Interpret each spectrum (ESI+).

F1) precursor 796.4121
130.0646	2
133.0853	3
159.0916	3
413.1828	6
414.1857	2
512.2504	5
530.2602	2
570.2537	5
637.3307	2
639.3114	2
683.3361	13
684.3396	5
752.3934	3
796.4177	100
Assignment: Likely formula C38H59N7O10 ([M+Na]+, ion C38H59N7NaO10+). Another ion of the same compound would help confirm this. Elutes at 448 s.
Annotated peaks: 130.0646 C9H8N+; 159.0916 C10H11N2+; 796.4177 C38H59N7NaO10+ precursor

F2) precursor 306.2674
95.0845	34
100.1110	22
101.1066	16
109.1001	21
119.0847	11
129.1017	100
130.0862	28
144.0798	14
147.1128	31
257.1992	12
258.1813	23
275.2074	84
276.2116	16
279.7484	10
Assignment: By mass alone: 101.1066 C5H13N2+, 100.1110 C6H14N+. Elutes at 450 s.

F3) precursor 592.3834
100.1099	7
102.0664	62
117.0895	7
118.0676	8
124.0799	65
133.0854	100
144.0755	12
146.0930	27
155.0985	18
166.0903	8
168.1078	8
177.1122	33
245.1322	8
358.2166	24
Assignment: Likely formula C31H53N5O4S ([M+H]+, ion C31H54N5O4S+). Class: Carboxylic acids and derivatives. This scan alone may not settle the call. Elutes at 451 s.
Annotated peaks: 100.1099 C6H14N+; 102.0664 C3H8N3O+; 117.0895 C6H13O2+; 118.0676 C5H12NS+; 144.0755 C5H10N3O2+; 166.0903 C6H16NO2S+

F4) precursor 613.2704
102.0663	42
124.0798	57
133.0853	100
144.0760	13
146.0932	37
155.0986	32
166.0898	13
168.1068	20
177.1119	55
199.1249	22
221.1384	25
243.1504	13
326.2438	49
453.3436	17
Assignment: Likely formula C33H36N6O6 ([M+H]+, ion C33H37N6O6+). This scan alone may not settle the call. Elutes at 451 s.
Annotated peaks: 102.0663 C3H8N3O+; 144.0760 C5H10N3O2+; 243.1504 C15H19N2O+

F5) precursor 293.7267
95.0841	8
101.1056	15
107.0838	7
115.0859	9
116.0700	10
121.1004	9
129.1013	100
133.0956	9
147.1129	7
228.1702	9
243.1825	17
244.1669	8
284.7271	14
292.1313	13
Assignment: No annotation. Elutes at 452 s.

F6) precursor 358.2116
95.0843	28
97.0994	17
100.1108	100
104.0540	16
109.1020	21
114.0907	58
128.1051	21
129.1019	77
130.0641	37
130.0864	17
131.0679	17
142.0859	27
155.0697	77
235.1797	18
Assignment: By mass alone: 109.1020 C8H13+, 100.1108 C6H14N+, 97.0994 C7H13+. Ranked ion formulas (unconfirmed): C20H28N3O3+ (score 0.17, explains 96%). Elutes at 452 s.

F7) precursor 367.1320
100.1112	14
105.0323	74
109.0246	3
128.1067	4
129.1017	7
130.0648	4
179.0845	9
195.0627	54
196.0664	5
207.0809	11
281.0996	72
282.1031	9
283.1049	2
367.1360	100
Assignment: Best ion formula, uncertain: C16H24NaO8+. Elutes at 455 s.
Annotated peaks: 109.0246 C4H6NaO2+; 179.0845 C14H11+; 207.0809 C15H11O+; 367.1360 C16H24NaO8+ precursor

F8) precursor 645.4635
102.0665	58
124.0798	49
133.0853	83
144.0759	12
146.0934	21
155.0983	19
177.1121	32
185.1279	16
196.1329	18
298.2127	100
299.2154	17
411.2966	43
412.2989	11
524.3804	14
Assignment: Likely formula C35H60N6O5 ([M+H]+, ion C35H61N6O5+). Elutes at 457 s.
Structure candidates for C35H60N6O5 [M+H]+, most likely first: CNC(C)C(=O)NC(C(=O)N(C)C(C(=O)N(C)C(C(=O)N(C)C(C(=O)NCCc1ccccc1)C(C)C)C(C)C)C(C)C)C(C)C (in silico) 0.14; other 0.86
Annotated peaks: 102.0665 C3H8N3O+; 144.0759 C5H10N3O2+; 185.1279 C9H17N2O2+; 196.1329 C11H18NO2+

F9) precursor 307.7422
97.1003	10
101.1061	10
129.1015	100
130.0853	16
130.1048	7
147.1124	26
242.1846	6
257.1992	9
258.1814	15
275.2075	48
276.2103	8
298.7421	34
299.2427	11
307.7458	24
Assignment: By mass alone: 101.1061 C5H13N2+, 97.1003 C7H13+. Elutes at 460 s.

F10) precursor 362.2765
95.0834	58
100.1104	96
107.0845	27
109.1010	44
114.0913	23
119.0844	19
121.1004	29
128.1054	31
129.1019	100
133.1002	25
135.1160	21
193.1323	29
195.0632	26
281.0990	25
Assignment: By mass alone: 109.1010 C8H13+, 100.1104 C6H14N+. Ranked ion formulas (unconfirmed): C21H36N3O2+ (score 0.18, explains 83%). Elutes at 463 s.

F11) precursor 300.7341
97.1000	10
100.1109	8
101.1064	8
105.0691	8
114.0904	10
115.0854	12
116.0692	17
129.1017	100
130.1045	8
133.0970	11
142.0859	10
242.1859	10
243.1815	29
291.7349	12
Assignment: By mass alone: 100.1109 C6H14N+, 97.1000 C7H13+. Elutes at 464 s.

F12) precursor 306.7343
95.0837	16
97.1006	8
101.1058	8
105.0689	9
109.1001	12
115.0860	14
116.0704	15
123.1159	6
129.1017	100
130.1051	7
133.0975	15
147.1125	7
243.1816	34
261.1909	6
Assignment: By mass alone: 101.1058 C5H13N2+, 97.1006 C7H13+. Elutes at 465 s.

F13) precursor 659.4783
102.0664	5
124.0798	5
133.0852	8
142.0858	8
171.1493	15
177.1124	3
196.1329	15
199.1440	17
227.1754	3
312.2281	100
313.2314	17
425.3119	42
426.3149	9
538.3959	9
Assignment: Tentatively Rhabdopeptide L, CNC(C(=O)NC(C(=O)NC(C(=O)N(C)C(C(=O)N(C)C(C(=O)NCCc1ccccc1)C(C)C)C(C)C)C(C)C)C(C)C)C(C)C or a related isomer (C36H62N6O5, [M+H]+). Class: Carboxylic acids and derivatives. Elutes at 466 s.
Structure candidates for C36H62N6O5 [M+H]+, most likely first: CC(C)C(N)C(=O)NC(C(=O)N(C)C(C(=O)N(C)C(C(=O)N(C)C(C(=O)NCCc1ccccc1)C(C)C)C(C)C)C(C)C)C(C)C (in silico) 0.08; Rhabdopeptide L, CNC(C(=O)NC(C(=O)NC(C(=O)N(C)C(C(=O)N(C)C(C(=O)NCCc1ccccc1)C(C)C)C(C)C)C(C)C)C(C)C)C(C)C 0.05; other 0.87
Annotated peaks: 102.0664 C3H8N3O+; 142.0858 C7H12NO2+; 171.1493 C9H19N2O+; 196.1329 C11H18NO2+; 199.1440 C10H19N2O2+

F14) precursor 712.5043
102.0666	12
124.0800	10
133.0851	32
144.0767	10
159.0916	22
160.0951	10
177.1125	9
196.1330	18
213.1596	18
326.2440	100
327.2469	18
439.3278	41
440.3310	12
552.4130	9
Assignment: Best ion formula, uncertain: C39H66N7O5+. Elutes at 467 s.
Annotated peaks: 102.0666 C3H8N3O+; 144.0767 C5H10N3O2+; 159.0916 C10H11N2+; 196.1330 C11H18NO2+; 213.1596 C11H21N2O2+

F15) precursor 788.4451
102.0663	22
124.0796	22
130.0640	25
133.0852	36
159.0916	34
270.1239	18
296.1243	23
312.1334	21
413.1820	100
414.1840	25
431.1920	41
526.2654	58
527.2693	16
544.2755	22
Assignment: Best ion formula, uncertain: C39H62N7O10+. Elutes at 467 s.
Annotated peaks: 102.0663 C3H8N3O+; 130.0640 C9H8N+; 159.0916 C10H11N2+

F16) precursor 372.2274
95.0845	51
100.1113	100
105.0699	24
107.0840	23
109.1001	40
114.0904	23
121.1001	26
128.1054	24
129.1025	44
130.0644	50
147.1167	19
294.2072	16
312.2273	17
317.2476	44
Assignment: By mass alone: 100.1113 C6H14N+. Ranked ion formulas (unconfirmed): C21H30N3O3+ (score 0.09, explains 90%). Elutes at 468 s.

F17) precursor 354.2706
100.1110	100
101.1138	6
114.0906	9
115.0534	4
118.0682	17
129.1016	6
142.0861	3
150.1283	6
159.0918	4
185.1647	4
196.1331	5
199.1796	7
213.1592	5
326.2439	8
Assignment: Best ion formula, uncertain: C19H36N3O3+. May be an in-source fragment. Elutes at 469 s.
Annotated peaks: 100.1110 C6H14N+; 114.0906 C6H12NO+; 150.1283 C10H16N+; 159.0918 C10H11N2+; 196.1331 C11H18NO2+; 199.1796 C11H23N2O+; 213.1592 C11H21N2O2+; 326.2439 C17H32N3O3+

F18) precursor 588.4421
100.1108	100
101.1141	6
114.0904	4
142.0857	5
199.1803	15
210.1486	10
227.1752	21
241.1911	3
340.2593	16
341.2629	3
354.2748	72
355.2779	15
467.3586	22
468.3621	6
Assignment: Tentatively CNC(C(=O)N(C)C(CC(C)C)C(=O)N(C)C(C(=O)N(C)C(C(=O)NCCc1ccccc1)C(C)C)C(C)C)C(C)C or a related isomer (C33H57N5O4, [M+H]+). Class: Carboxylic acids and derivatives. Elutes at 470 s.
Annotated peaks: 100.1108 C6H14N+; 142.0857 C7H12NO2+; 199.1803 C11H23N2O+; 210.1486 C12H20NO2+; 227.1752 C12H23N2O2+

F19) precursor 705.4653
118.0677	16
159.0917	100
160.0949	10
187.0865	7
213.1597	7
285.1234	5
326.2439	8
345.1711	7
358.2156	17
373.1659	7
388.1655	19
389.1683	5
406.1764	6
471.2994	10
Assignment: Likely formula C37H64N6O5S ([M+H]+, ion C37H65N6O5S+). This scan alone may not settle the call. Elutes at 472 s.
Annotated peaks: 118.0677 C5H12NS+; 159.0917 C10H11N2+; 187.0865 C11H11N2O+; 213.1597 C11H21N2O2+; 406.1764 C20H28N3O4S+

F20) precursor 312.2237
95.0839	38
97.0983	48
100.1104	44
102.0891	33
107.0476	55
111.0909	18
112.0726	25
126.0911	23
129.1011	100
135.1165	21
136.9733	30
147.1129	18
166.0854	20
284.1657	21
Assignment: By mass alone: 100.1104 C6H14N+. Elutes at 473 s.

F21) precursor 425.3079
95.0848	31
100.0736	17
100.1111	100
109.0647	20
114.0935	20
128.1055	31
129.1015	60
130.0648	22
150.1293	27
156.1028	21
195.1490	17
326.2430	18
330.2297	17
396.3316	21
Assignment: By mass alone: 156.1028 C8H14NO2+, 100.1111 C6H14N+. Elutes at 474 s.

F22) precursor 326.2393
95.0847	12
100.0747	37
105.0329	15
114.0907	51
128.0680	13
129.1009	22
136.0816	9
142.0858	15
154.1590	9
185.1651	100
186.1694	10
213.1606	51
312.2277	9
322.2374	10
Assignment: By mass alone: 154.1590 C10H20N+. Elutes at 476 s.

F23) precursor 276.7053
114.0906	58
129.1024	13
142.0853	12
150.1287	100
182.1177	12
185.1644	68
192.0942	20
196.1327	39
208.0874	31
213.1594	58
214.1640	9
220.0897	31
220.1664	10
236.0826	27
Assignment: Unknown. Elutes at 476 s.

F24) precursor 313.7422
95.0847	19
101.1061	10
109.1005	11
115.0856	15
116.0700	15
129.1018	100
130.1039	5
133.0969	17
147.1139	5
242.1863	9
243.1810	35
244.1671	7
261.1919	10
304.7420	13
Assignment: By mass alone: 101.1061 C5H13N2+. Elutes at 480 s.

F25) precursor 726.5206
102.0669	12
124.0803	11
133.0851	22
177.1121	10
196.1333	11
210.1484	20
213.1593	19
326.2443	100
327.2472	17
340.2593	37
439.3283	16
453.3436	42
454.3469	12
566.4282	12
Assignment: Likely formula C40H67N7O5 ([M+H]+, ion C40H68N7O5+). Elutes at 482 s.
Annotated peaks: 196.1333 C11H18NO2+; 210.1484 C12H20NO2+; 213.1593 C11H21N2O2+

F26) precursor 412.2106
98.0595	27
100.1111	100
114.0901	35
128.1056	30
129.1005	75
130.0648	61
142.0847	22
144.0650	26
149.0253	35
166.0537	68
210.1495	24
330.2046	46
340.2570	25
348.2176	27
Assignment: By mass alone: 100.1111 C6H14N+. Elutes at 482 s.

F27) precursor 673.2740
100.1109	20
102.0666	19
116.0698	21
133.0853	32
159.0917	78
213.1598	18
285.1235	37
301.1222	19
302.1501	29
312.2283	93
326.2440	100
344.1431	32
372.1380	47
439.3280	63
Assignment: By mass alone: 116.0698 C5H10NO2+, 100.1109 C6H14N+. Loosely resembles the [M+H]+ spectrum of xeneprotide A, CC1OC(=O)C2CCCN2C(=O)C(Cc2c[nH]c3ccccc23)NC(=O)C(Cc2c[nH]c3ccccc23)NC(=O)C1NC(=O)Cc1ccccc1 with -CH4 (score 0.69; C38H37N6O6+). Elutes at 485 s.

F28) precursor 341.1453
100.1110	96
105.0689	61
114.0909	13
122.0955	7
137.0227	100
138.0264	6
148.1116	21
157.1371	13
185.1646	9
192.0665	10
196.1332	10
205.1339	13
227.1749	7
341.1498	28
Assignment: Likely formula C19H20N2O4 ([M+H]+, ion C19H21N2O4+). Class: Carboxylic acids and derivatives. This scan alone may not settle the call. Elutes at 486 s.
Annotated peaks: 100.1110 C6H14N+; 105.0689 C8H9+; 114.0909 C6H12NO+; 122.0955 C8H12N+; 137.0227 C7H5O3+; 148.1116 C10H14N+; 205.1339 C12H17N2O+; 341.1498 C19H21N2O4+ precursor

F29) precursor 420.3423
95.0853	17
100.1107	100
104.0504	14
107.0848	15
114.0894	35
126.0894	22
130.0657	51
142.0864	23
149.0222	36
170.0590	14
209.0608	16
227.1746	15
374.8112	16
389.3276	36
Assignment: By mass alone: 100.1107 C6H14N+. Elutes at 490 s.

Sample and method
Organism: Photorhabdus or Xenorhabdus
MS platform: impact
Preparation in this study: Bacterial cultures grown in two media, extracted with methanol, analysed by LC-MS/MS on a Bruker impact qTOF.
Run details: extract: methanol; material: bacterial culture extract; method: Bruker impact qTOF LC-MS/MS
Dataset: PhotoXeno Thai screen
MassIVE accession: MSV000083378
